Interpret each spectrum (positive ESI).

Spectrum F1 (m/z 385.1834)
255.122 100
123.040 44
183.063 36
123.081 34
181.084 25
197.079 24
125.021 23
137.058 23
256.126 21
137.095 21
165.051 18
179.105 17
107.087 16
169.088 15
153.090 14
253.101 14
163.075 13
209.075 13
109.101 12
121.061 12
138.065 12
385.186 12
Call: Low-mass fragments fit 109.101 C8H13+. No confident formula. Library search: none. Retention time: 410 s.

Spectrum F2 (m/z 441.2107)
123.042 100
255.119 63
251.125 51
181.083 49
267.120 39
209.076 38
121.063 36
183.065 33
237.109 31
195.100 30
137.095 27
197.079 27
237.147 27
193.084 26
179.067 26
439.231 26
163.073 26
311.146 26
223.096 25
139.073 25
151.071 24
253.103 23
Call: Ion C20H34NaO9+, likely [M+Na]+ of C20H34O9; structure open. A better scan would help confirm this. (p = 0.74). Retention time: 424 s.
Peak formulas, by exact mass: m/z 311.146 C14H24NaO6+; m/z 267.120 C12H20NaO5+; m/z 255.119 C11H20NaO5+; m/z 251.125 C12H20NaO4+; m/z 237.147 C12H22NaO3+; m/z 237.109 C11H18NaO4+; m/z 223.096 C12H15O4+; m/z 195.100 C9H16NaO3+; m/z 193.084 C9H14NaO3+; m/z 183.065 C9H11O4+; m/z 181.083 C8H14NaO3+; m/z 179.067 C8H12NaO3+; m/z 163.073 C8H12NaO2+; m/z 139.073 C6H12NaO2+; m/z 137.095 C9H13O+; m/z 121.063 C6H10NaO+

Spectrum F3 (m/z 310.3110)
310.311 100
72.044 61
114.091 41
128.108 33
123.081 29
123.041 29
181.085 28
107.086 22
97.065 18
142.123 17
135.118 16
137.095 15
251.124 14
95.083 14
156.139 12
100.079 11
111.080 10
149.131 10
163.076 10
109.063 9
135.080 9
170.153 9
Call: Best ion formula, uncertain: C20H40NO+. Retention time: 393 s.

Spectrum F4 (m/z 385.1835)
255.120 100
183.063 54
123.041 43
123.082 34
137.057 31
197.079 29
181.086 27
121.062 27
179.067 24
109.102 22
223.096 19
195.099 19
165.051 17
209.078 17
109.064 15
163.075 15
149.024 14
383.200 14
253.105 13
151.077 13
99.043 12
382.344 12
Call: Low-mass fragments fit 109.102 C8H13+. No confident formula. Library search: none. Retention time: 406 s.

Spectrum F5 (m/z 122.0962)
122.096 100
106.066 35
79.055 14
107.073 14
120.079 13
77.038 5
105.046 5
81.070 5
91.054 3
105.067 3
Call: Ion C8H12N+, likely [M+H]+ of C8H11N; structure open. A better scan would help confirm this. (p = 0.89). Retention time: 390 s.
Peak formulas, by exact mass: m/z 122.096 precursor; m/z 107.073 C7H9N+•; m/z 106.066 C7H8N+ (loss of CH4); m/z 91.054 C7H7+ (loss of CH5N); m/z 81.070 C6H9+ (loss of C2H3N); m/z 79.055 C6H7+ (loss of C2H5N); m/z 77.038 C6H5+ (loss of C2H7N)
Candidates for C8H11N [M+H]+, with the chance of each: 0.31 2,4,6-Trimethylpyridine, Cc1cc(C)nc(C)c1; 0.03 2,3,6-trimethylpyridine, Cc1ccc(C)c(C)n1; 0.66 none of these

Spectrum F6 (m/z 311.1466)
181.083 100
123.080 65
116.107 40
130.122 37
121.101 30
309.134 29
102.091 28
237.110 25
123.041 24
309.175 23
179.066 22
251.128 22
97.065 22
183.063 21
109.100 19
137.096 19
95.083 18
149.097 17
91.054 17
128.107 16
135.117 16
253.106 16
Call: Best ion formula, uncertain: C14H24NaO6+. (p = 0.55). Retention time: 398 s.
Peak formulas, by exact mass: m/z 251.128 C14H19O4+ (loss of H5NaO2); m/z 237.110 C11H18NaO4+ (loss of C3H6O2); m/z 183.063 C7H12NaO4+; m/z 181.083 C8H14NaO3+; m/z 149.097 C10H13O+; m/z 137.096 C9H13O+; m/z 135.117 C10H15+; m/z 121.101 C9H13+; m/z 97.065 C6H9O+; m/z 91.054 C7H7+

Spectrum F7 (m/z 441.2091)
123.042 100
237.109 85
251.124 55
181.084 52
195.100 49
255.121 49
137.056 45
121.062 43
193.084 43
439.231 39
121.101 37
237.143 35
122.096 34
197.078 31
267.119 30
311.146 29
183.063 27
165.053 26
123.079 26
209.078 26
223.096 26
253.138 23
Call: Ion C20H34NaO9+, likely [M+Na]+ of C20H34O9; structure open. A better scan would help confirm this. (p = 0.79). Retention time: 422 s.
Peak formulas, by exact mass: m/z 311.146 C14H24NaO6+; m/z 255.121 C11H20NaO5+; m/z 237.109 C11H18NaO4+; m/z 223.096 C12H15O4+; m/z 209.078 C9H14NaO4+; m/z 197.078 C8H14NaO4+; m/z 195.100 C9H16NaO3+; m/z 193.084 C9H14NaO3+; m/z 183.063 C7H12NaO4+; m/z 121.101 C9H13+; m/z 121.062 C6H10NaO+

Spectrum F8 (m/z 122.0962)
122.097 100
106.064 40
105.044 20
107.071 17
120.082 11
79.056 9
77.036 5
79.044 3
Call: Composition C8H12N+; not identified further. A better scan would help confirm this. Retention time: 388 s.

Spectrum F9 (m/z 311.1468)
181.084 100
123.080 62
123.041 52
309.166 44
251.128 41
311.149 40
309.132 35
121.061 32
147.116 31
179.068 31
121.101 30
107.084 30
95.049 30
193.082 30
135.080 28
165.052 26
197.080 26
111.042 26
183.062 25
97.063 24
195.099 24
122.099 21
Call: Best ion formula, uncertain: C14H24NaO6+. (p = 0.57). Retention time: 413 s.
Peak formulas, by exact mass: m/z 311.149 precursor; m/z 251.128 C14H19O4+ (loss of H5NaO2); m/z 197.080 C10H13O4+; m/z 195.099 C9H16NaO3+; m/z 181.084 C8H14NaO3+; m/z 179.068 C8H12NaO3+; m/z 165.052 C7H10NaO3+; m/z 135.080 C9H11O+; m/z 121.101 C9H13+; m/z 111.042 C4H8NaO2+; m/z 95.049 C6H7O+

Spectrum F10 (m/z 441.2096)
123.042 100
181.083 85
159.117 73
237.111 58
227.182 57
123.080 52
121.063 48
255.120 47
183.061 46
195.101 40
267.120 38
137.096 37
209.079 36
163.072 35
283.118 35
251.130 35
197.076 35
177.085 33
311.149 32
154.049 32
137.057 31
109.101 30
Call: Ion C20H34NaO9+, likely [M+Na]+ of C20H34O9; structure open. A better scan would help confirm this. (p = 0.81). Retention time: 393 s.
Peak formulas, by exact mass: m/z 311.149 C16H23O6+; m/z 283.118 C14H19O6+; m/z 267.120 C12H20NaO5+; m/z 255.120 C11H20NaO5+; m/z 237.111 C13H17O4+; m/z 209.079 C9H14NaO4+; m/z 195.101 C11H15O3+; m/z 181.083 C8H14NaO3+; m/z 163.072 C8H12NaO2+; m/z 159.117 C12H15+; m/z 137.096 C9H13O+; m/z 121.063 C6H10NaO+; m/z 109.101 C8H13+

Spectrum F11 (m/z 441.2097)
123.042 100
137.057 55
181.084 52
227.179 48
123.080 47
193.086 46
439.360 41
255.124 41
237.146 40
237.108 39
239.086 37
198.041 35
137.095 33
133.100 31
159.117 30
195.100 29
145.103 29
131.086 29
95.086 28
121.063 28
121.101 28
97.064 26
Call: Ion C20H34NaO9+, likely [M+Na]+ of C20H34O9; structure open. A better scan would help confirm this. (p = 0.81). Retention time: 391 s.
Peak formulas, by exact mass: m/z 237.146 C12H22NaO3+; m/z 227.179 C17H23+; m/z 195.100 C9H16NaO3+; m/z 193.086 C11H13O3+; m/z 181.084 C8H14NaO3+; m/z 159.117 C12H15+; m/z 137.095 C9H13O+; m/z 133.100 C10H13+; m/z 131.086 C10H11+; m/z 121.101 C9H13+; m/z 121.063 C6H10NaO+; m/z 97.064 C6H9O+; m/z 95.086 C7H11+

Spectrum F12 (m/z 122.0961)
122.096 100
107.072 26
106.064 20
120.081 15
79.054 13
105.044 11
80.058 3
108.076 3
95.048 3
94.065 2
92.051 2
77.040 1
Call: Best ion formula, uncertain: C8H12N+. A better scan would help confirm this. (p = 0.66). Retention time: 427 s.
Peak formulas, by exact mass: m/z 122.096 precursor; m/z 107.072 C7H9N+•; m/z 106.064 C7H8N+ (loss of CH4); m/z 94.065 C6H8N+ (loss of C2H4); m/z 79.054 C6H7+ (loss of C2H5N)
Candidates for C8H11N [M+H]+, with the chance of each: 0.24 2,4,6-Trimethylpyridine, Cc1cc(C)nc(C)c1; 0.03 2,3,6-trimethylpyridine, Cc1ccc(C)c(C)n1; 0.73 none of these

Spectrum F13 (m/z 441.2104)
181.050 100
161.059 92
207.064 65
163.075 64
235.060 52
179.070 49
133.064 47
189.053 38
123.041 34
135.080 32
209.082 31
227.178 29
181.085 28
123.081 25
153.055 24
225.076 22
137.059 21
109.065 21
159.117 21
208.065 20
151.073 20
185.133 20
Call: Ion C20H34NaO9+, likely [M+Na]+ of C20H34O9; structure open. A better scan would help confirm this. (p = 0.79). Retention time: 383 s.
Peak formulas, by exact mass: m/z 235.060 C12H11O5+; m/z 225.076 C11H13O5+; m/z 207.064 C11H11O4+; m/z 185.133 C14H17+; m/z 181.085 C10H13O3+; m/z 181.050 C9H9O4+; m/z 179.070 C10H11O3+; m/z 163.075 C10H11O2+; m/z 161.059 C10H9O2+; m/z 159.117 C12H15+; m/z 153.055 C8H9O3+; m/z 151.073 C7H12NaO2+; m/z 135.080 C9H11O+; m/z 133.064 C9H9O+; m/z 109.065 C7H9O+

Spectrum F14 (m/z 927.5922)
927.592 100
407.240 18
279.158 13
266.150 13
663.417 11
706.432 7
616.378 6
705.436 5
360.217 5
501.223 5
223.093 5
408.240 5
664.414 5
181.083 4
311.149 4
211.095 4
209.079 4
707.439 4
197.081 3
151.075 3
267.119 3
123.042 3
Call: Low-mass fragments fit 151.075 C9H11O2+. No confident formula. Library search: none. Retention time: 416 s.

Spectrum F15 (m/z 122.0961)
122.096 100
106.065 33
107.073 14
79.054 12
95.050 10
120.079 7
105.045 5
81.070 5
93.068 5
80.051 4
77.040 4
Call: Ion C8H12N+, likely [M+H]+ of C8H11N; structure open. (p = 0.89). Retention time: 383 s.
Peak formulas, by exact mass: m/z 122.096 precursor; m/z 107.073 C7H9N+•; m/z 106.065 C7H8N+ (loss of CH4); m/z 81.070 C6H9+ (loss of C2H3N); m/z 79.054 C6H7+ (loss of C2H5N)
Candidates for C8H11N [M+H]+, with the chance of each: 0.21 2,4,6-Trimethylpyridine, Cc1cc(C)nc(C)c1; 0.04 3,5-Xylidine, Cc1cc(C)cc(N)c1; 0.03 2,3-Xylidine, Cc1cccc(N)c1C; 0.03 2,4-Dimethylaniline, Cc1ccc(N)c(C)c1; 0.69 none of these

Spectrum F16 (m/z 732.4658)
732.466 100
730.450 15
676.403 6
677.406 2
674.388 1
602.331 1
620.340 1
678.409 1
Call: Neutral losses: C4H8 to 676.403. Tentative formulas, best first: C39H67NNaO10+ 0.49. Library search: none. Retention time: 399 s.

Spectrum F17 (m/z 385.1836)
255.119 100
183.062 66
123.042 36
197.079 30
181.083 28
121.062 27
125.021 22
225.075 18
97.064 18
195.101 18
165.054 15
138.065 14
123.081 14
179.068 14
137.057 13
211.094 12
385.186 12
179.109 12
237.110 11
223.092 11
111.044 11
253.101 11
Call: Best ion formula, uncertain: C17H30NaO8+. (p = 0.60). Retention time: 418 s.
Peak formulas, by exact mass: m/z 385.186 precursor; m/z 237.110 C11H18NaO4+; m/z 211.094 C9H16NaO4+; m/z 197.079 C8H14NaO4+; m/z 195.101 C11H15O3+; m/z 183.062 C7H12NaO4+; m/z 181.083 C8H14NaO3+; m/z 179.068 C8H12NaO3+; m/z 165.054 C9H9O3+; m/z 125.021 C4H6NaO3+; m/z 121.062 C6H10NaO+; m/z 111.044 C6H7O2+; m/z 97.064 C6H9O+

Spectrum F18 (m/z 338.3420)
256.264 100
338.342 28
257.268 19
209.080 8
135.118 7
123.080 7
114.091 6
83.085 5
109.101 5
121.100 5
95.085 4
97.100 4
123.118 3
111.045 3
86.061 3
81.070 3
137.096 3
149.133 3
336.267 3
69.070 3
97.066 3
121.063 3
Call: Ion C22H44NO+, likely [M+H]+ of C22H43NO; structure open. Class: Fatty Acyls. (p = 0.80). Retention time: 402 s.
Peak formulas, by exact mass: m/z 338.342 precursor; m/z 256.264 C16H34NO+ (loss of C6H10); m/z 121.100 C9H13+; m/z 114.091 C6H12NO+; m/z 109.101 C8H13+; m/z 83.085 C6H11+
Candidates for C22H43NO [M+H]+, with the chance of each: 0.41 N-cyclohexylhexadecanamide, CCCCCCCCCCCCCCCC(=O)NC1CCCCC1; 0.59 none of these

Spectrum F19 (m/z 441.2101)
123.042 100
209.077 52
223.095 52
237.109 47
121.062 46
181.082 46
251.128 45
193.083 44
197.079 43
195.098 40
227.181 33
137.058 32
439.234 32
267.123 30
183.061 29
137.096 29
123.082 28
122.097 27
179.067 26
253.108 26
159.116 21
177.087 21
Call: Ion C20H34NaO9+, likely [M+Na]+ of C20H34O9; structure open. A better scan would help confirm this. (p = 0.81). Retention time: 413 s.
Peak formulas, by exact mass: m/z 267.123 C14H19O5+; m/z 251.128 C14H19O4+; m/z 237.109 C11H18NaO4+; m/z 223.095 C10H16NaO4+; m/z 209.077 C9H14NaO4+; m/z 197.079 C8H14NaO4+; m/z 195.098 C9H16NaO3+; m/z 193.083 C9H14NaO3+; m/z 159.116 C12H15+; m/z 137.096 C9H13O+; m/z 121.062 C6H10NaO+

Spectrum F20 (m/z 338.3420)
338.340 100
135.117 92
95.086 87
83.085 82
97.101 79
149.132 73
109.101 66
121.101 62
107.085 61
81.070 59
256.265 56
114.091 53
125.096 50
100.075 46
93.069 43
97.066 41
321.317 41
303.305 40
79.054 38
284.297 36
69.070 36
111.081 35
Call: Ion C22H44NO+, likely [M+H]+ of C22H43NO; structure open. (p = 0.96). Retention time: 415 s.
Peak formulas, by exact mass: m/z 338.340 precursor; m/z 303.305 C22H39+ (loss of H2O + NH3); m/z 149.132 C11H17+; m/z 135.117 C10H15+; m/z 125.096 C8H13O+; m/z 121.101 C9H13+; m/z 114.091 C6H12NO+; m/z 111.081 C7H11O+; m/z 109.101 C8H13+; m/z 107.085 C8H11+; m/z 100.075 C5H10NO+; m/z 97.101 C7H13+; m/z 95.086 C7H11+; m/z 93.069 C7H9+; m/z 83.085 C6H11+; m/z 81.070 C6H9+; m/z 79.054 C6H7+; m/z 69.070 C5H9+

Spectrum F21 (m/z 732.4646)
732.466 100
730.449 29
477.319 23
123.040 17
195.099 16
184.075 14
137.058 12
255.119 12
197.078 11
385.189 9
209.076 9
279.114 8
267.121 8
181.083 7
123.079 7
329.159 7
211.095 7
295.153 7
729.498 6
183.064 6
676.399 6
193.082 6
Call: No confident formula. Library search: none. Retention time: 403 s.

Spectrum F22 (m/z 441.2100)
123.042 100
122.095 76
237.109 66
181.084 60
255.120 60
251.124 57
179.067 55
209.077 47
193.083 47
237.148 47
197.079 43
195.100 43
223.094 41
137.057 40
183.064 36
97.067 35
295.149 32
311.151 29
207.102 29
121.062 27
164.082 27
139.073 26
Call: Ion C20H34NaO9+, likely [M+Na]+ of C20H34O9; structure open. A better scan would help confirm this. (p = 0.81). Retention time: 415 s.
Peak formulas, by exact mass: m/z 255.120 C11H20NaO5+; m/z 237.148 C14H21O3+; m/z 237.109 C11H18NaO4+; m/z 223.094 C10H16NaO4+; m/z 207.102 C12H15O3+; m/z 197.079 C8H14NaO4+; m/z 195.100 C9H16NaO3+; m/z 193.083 C9H14NaO3+; m/z 183.064 C9H11O4+; m/z 181.084 C8H14NaO3+; m/z 179.067 C8H12NaO3+; m/z 139.073 C6H12NaO2+; m/z 121.062 C6H10NaO+

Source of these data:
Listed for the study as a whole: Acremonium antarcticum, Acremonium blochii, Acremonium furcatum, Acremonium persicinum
Mass spectrometer: impact HD
Preparation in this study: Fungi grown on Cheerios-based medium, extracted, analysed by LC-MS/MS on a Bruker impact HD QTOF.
Method: LC-MS/MS, Bruker impact HD
Medium: Cheerios-based medium
Dataset: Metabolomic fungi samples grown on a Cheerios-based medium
Tags: Metabolomic, fungi, Microbes, Cheerios
